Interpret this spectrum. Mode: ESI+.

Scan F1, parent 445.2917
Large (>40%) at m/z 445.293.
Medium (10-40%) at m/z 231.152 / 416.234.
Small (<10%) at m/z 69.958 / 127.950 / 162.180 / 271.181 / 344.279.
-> Ion formula C25H42NaO5+; adduct and structure open. Another ion of the same compound would help confirm this. It comes off at 5.3 min.
